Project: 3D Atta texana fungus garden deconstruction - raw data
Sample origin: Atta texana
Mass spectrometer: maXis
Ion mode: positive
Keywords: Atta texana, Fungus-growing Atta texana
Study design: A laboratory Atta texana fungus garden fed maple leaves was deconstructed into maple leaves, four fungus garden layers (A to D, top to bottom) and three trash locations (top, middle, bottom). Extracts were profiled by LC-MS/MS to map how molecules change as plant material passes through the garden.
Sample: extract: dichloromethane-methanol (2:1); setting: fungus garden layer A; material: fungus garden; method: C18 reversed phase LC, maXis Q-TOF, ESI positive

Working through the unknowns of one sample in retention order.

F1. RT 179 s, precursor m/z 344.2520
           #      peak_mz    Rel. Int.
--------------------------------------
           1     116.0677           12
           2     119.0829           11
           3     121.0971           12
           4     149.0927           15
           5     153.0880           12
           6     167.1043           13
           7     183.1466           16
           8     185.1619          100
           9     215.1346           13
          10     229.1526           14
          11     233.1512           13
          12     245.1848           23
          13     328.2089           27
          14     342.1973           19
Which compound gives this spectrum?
Ion formula probably C17H34N3O4+. This scan alone may not settle the call. Much of the strong signal is not assigned to this ion.

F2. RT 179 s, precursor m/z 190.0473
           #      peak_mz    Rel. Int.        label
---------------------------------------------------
           1     105.0653            3
           2     116.0462           25 C6H7NNa+ (C2H2O3 lost)
           3     128.0504            2
           4     142.1544            2
           5     144.0414           20 C7H7NNaO+ (CH2O2 lost)
           6     145.0411            5
           7     145.0970            3
           8     149.0956            2
           9     150.0928            5
          10     161.1263            2
          11     162.0533           10 C7H9NNaO2+ (CO lost)
          12     172.0373           29 C8H7NNaO2+ (H2O lost)
          13     173.0392            4
          14     190.0472          100  precursor
Best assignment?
Ion formula probably C8H9NNaO3+. This scan alone may not settle the call.
Candidates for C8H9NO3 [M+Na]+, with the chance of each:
- Glycin, O=C(O)CNc1ccc(O)cc1 (0.34)
- something else (0.66)

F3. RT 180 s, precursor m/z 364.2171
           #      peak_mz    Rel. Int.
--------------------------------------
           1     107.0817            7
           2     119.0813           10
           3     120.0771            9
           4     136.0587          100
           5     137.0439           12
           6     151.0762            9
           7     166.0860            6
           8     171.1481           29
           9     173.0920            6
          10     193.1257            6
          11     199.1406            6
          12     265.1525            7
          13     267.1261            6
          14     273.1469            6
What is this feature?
Low-mass fragments fit 173.0920 C7H13N2O3+, 119.0813 C4H11N2O2+, 107.0817 C3H11N2O2+.

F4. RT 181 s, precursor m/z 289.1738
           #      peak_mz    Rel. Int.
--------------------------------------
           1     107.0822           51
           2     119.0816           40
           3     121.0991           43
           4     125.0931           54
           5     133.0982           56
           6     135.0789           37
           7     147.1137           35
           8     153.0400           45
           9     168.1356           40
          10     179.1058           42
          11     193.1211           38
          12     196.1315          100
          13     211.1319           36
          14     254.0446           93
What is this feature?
Low-mass fragments fit 119.0816 C4H11N2O2+.

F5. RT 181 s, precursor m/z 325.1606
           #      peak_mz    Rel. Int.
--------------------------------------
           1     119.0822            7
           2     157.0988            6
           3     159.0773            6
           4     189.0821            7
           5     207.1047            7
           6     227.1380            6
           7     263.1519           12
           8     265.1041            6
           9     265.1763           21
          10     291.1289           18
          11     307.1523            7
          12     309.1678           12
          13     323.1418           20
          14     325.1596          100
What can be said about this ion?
Unknown.

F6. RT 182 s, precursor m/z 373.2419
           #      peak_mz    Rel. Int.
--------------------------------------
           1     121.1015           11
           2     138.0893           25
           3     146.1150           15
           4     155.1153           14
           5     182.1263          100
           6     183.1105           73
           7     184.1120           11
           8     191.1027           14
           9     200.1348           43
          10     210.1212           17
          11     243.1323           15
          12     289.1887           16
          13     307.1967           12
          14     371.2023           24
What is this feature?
Low-mass fragments fit 121.1015 C9H13+.

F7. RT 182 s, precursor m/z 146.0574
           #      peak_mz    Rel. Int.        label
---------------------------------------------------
           1     117.0547           89
           2     118.0616          100 C6H9NNa+ (CO lost)
           3     119.0660           23
What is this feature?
Ion formula probably C7H9NNaO+. This spectrum alone may not be enough to confirm it.

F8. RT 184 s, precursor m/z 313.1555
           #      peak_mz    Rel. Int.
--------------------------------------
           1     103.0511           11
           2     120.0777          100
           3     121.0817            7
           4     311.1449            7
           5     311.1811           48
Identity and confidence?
Ion formula probably C18H21N2O3+. This scan alone may not settle the call.
Candidates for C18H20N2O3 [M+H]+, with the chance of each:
- Phe-Phe, NC(Cc1ccccc1)C(=O)NC(Cc1ccccc1)C(=O)O (0.22)
- something else (0.78)

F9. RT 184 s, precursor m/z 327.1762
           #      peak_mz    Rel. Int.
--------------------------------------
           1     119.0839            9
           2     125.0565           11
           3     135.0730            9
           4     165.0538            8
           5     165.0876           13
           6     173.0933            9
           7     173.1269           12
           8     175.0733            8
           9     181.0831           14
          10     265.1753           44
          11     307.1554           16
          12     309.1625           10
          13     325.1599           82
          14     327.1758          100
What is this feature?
Candidate ion formulas, none certain: C12H27N2O8+, score 0.22.

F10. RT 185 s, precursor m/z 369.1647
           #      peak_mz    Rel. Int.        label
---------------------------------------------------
           1     146.0583           15
           2     153.0395           26    C4H9O6+
           3     164.0676           33
           4     174.0567           10
           5     180.0618           19
           6     192.0624           94
           7     193.0641           11
           8     210.0733          100
           9     211.0817           10   C7H15O7+
          10     220.0580            8
          11     305.1732           12
          12     349.1605            7
          13     367.1701           37
          14     367.2042           14
Identity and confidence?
Ion C17H25N2O7+, likely [M+H]+ of C17H24N2O7; structure open.

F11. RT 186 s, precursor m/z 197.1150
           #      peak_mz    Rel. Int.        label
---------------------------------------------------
           1      95.0468           12   C4H8NaO+
           2     103.0533           13
           3     105.0665           73
           4     107.0824           52
           5     109.0637           12 C7H9O+ (C2H9NaO2 lost)
           6     109.1006           13 C8H13+ (CH5NaO3 lost)
           7     117.0667           10
           8     133.0987          100
           9     134.1028           18
          10     135.1127           15
          11     137.0911           13
          12     151.1101           11 C8H16NaO+ (CH2O2 lost)
          13     161.0935           18
          14     179.1042           52 C9H16NaO2+ (H2O lost)
Identity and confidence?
Ion formula probably C9H18NaO3+. This scan alone may not settle the call.

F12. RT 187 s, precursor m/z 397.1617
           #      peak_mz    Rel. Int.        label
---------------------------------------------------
           1     174.0521            8
           2     192.0620           15
           3     201.1239            6 C9H17N2O3+
           4     202.0477           62  C8H10O6+•
           5     203.0507            9
           6     220.0577          100
           7     221.0602            9
           8     230.0427           14  C9H10O7+•
           9     238.0685           26
          10     379.1713           15
          11     395.1694           14
          12     395.1996            9
Annotation?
Ion formula probably C18H25N2O8+.

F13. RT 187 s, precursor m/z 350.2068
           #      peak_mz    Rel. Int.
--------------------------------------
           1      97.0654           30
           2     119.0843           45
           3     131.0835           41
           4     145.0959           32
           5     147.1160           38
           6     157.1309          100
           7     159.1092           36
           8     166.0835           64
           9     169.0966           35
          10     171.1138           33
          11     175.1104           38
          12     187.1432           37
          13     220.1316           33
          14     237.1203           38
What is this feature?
Ion formula probably C18H28N3O4+. This scan alone may not settle the call.

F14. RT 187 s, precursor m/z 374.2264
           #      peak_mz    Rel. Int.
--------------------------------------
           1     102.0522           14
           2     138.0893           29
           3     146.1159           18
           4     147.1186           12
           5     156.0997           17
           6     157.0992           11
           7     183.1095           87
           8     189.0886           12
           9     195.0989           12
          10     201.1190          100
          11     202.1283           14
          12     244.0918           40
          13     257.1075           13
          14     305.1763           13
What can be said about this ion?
Unassigned.

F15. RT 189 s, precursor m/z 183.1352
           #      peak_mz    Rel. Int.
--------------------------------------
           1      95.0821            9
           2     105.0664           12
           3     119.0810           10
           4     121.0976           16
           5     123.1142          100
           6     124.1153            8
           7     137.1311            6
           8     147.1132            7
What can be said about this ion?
Neutral losses: C2H4O2 to 123.1142.
